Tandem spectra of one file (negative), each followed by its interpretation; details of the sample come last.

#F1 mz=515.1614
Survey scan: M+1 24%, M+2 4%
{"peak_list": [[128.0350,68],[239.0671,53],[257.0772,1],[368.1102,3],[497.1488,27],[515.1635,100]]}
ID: Neutral losses: H2O to 497.1488. Fragments: 497.1488 C20H25N4O11-, 368.1102 C15H18N3O8-, 239.0671 C10H11N2O5-, 128.0350 C5H6NO3-. Likely formula C20H28N4O12 ([M-H]-, ion C20H27N4O12-). Retention time: 7.8 min. CE 30.
Possible structures for C20H28N4O12 [M-H]- (probability): O=C(O)CCC(NC(=O)C(CCC(=O)O)NC(=O)C(CCC(=O)O)NC(=O)C1CCC(=O)N1)C(=O)O (in silico) (0.13); O=C(O)CCC1NC(=O)C(CCC(=O)O)NC(=O)C(CCC(=O)O)NC(=O)C(CCC(=O)O)NC1=O (in silico) (0.07); something else (0.80)

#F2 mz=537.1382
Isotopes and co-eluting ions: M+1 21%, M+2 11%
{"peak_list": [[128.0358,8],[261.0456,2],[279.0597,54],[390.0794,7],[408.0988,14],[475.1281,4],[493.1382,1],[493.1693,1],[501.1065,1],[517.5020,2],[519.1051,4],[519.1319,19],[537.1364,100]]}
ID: Neutral losses: H2O to 519.1319, C5H7NO3 to 408.0988. Retention time: 7.8 min. CE 30.

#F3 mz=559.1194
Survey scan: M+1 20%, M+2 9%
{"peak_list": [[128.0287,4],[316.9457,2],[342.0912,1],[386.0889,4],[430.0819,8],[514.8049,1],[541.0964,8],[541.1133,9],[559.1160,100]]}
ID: Neutral losses: H2O to 541.1133, C5H7NO3 to 430.0819. Retention time: 7.8 min. CE 30.

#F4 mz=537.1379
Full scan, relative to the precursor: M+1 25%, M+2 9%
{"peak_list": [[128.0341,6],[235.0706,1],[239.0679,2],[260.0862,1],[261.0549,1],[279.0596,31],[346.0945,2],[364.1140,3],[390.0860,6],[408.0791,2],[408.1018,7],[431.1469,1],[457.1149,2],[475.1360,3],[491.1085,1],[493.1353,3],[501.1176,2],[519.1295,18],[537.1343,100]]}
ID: Neutral losses: H2O to 519.1295. Formula candidates: C23H25N2O13- (score 0.20, explains 100%); C29H21N4O7- (score 0.10, explains 100%). Retention time: 7.9 min. CE 30.

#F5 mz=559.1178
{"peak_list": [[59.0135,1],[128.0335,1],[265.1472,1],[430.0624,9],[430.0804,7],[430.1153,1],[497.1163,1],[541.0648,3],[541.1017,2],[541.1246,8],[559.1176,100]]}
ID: Neutral losses: C5H7NO3 to 430.0804. Low-mass fragments fit 59.0135 C2H3O2-. Retention time: 7.9 min. CE 30.

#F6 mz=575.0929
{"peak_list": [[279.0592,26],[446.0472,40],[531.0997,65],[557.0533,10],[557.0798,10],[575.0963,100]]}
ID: Neutral losses: H2O to 557.0798, CO2 to 531.0997, C5H7NO3 to 446.0472. Formula candidates: C28H19N2O12- (score 0.12, explains 100%). Retention time: 7.9 min. CE 30.

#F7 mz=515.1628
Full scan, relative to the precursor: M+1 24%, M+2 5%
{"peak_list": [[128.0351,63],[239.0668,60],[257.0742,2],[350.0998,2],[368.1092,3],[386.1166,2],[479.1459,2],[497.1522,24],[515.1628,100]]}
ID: Neutral losses: H2O to 497.1522. Fragments: 497.1522 C20H25N4O11-, 368.1092 C15H18N3O8-, 239.0668 C10H11N2O5-, 128.0351 C5H6NO3-. Likely formula C20H28N4O12 ([M-H]-, ion C20H27N4O12-). Retention time: 7.9 min. CE 30.
Possible structures for C20H28N4O12 [M-H]- (probability): O=C(O)CCC(NC(=O)C(CCC(=O)O)NC(=O)C(CCC(=O)O)NC(=O)C1CCC(=O)N1)C(=O)O (in silico) (0.13); O=C(O)CCC1NC(=O)C(CCC(=O)O)NC(=O)C(CCC(=O)O)NC(=O)C(CCC(=O)O)NC1=O (in silico) (0.07); something else (0.80)

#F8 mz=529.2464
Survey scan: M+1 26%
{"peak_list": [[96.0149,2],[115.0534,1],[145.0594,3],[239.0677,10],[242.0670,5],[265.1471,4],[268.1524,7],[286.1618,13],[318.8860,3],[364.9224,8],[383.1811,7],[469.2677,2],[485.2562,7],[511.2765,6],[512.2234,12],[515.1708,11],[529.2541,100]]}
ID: Neutral losses: NH3 to 512.2234, CO2 to 485.2562. Retention time: 7.9 min. CE 30.

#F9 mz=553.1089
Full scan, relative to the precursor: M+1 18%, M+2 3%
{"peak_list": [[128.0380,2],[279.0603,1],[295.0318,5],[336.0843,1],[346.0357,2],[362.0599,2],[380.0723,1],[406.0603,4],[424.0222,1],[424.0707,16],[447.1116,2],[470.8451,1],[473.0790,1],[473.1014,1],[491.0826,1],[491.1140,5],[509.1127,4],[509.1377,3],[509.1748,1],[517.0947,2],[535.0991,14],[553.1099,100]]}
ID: Neutral losses: H2O to 535.0991, C5H7NO3 to 424.0707. Formula candidates: C19H25N2O17- (score 0.11, explains 89%). Retention time: 7.9 min. CE 30.

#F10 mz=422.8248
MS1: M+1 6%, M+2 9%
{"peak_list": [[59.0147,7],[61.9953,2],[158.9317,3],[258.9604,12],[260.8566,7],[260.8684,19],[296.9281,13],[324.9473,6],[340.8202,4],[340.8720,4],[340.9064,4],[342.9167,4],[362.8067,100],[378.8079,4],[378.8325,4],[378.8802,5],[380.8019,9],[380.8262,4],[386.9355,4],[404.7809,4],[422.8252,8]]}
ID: Likely inorganic or metal-containing ion. A better scan would help confirm this. Retention time: 8.0 min. CE 30.

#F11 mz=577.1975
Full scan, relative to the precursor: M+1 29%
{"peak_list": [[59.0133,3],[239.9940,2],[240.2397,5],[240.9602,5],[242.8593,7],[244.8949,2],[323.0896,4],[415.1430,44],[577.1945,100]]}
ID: Neutral losses: C6H10O5 to 415.1430. Best ion formula, uncertain: C21H37O18-. A better scan would help confirm this. Retention time: 8.0 min. CE 30.

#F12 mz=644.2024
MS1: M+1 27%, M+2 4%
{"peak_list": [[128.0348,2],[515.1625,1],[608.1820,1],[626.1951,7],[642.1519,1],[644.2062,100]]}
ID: Neutral losses: H2O to 626.1951, C5H7NO3 to 515.1625. Formula candidates: C24H38NO19- (score 0.82, explains 87%); C42H30NO6- (score 0.13, explains 87%). Top candidate: [M-H]- of C24H39NO19. Retention time: 8.1 min. CE 30.

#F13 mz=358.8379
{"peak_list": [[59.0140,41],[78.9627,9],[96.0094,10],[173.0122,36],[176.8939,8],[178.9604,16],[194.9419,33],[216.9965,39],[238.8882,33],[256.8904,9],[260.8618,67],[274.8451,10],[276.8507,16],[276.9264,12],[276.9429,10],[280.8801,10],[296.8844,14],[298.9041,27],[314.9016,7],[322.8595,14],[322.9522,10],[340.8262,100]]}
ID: Likely inorganic or metal-containing ion. A better scan would help confirm this. The spectrum may be mixed. Retention time: 8.4 min. CE 30.

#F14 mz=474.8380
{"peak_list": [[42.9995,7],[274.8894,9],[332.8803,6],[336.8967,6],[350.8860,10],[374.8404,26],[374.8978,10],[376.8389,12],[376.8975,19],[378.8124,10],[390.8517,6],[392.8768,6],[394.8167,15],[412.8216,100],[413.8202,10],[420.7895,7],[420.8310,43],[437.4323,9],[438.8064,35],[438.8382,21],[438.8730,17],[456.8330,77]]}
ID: Likely inorganic or metal-containing ion. A better scan would help confirm this. Retention time: 9.7 min. CE 30.

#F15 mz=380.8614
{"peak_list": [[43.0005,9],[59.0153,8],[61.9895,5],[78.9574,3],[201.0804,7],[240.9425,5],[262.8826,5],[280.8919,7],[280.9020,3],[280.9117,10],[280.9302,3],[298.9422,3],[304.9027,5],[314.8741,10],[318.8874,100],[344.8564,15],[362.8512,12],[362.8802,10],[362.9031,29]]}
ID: Likely inorganic or metal-containing ion. Retention time: 9.8 min. CE 30.

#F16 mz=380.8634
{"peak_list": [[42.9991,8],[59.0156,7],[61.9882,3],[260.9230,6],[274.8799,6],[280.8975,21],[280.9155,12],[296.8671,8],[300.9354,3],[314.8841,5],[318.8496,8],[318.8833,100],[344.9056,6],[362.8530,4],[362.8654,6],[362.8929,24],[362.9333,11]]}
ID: Likely inorganic or metal-containing ion. A better scan would help confirm this. The spectrum may be mixed. Retention time: 9.8 min. CE 30.

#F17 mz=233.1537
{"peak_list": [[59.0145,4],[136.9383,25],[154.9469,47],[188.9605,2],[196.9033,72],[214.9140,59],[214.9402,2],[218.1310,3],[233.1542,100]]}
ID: Likely inorganic or metal-containing ion. The spectrum may be mixed. Retention time: 9.9 min. CE 30.

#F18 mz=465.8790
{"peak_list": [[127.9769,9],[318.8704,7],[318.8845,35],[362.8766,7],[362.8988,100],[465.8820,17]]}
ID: Likely inorganic or metal-containing ion. Retention time: 10.3 min. CE 30.

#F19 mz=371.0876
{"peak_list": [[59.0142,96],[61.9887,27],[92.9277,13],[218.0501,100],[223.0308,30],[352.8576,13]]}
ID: Low-mass fragments fit 59.0142 C2H3O2-. Formula candidates: C18H15N2O7- (score 0.26, explains 81%). The spectrum may be mixed. Retention time: 10.3 min. CE 30.

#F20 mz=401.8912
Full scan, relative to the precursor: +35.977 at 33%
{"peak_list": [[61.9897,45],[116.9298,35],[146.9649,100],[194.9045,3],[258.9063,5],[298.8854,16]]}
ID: Likely inorganic or metal-containing ion. Retention time: 10.9 min. CE 30.

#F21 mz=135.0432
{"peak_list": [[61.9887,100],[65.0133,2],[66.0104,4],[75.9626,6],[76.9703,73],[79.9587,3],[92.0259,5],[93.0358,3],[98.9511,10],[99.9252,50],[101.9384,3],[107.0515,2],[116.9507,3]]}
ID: Best ion formula, uncertain: C8H7O2-. A better scan would help confirm this. Much of the strong signal is not assigned to this ion. The spectrum may be mixed. Retention time: 11.1 min. CE 30.

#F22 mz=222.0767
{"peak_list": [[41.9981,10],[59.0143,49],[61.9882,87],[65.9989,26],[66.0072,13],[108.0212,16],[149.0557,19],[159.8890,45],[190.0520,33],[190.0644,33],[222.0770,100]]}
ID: Neutral losses: CH4O to 190.0520. Best ion formula, uncertain: C11H12NO4-. Retention time: 11.3 min. CE 30.

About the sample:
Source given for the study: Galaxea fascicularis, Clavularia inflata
MS platform: ABI Sciex 6600 TripleTOF
Preparation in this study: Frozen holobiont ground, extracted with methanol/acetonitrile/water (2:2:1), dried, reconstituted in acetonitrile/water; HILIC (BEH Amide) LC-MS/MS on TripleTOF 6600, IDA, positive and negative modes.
Time: 72 h
Treatment: control (27 °C)
Method: HILIC, negative mode
Material: whole coral holobiont
This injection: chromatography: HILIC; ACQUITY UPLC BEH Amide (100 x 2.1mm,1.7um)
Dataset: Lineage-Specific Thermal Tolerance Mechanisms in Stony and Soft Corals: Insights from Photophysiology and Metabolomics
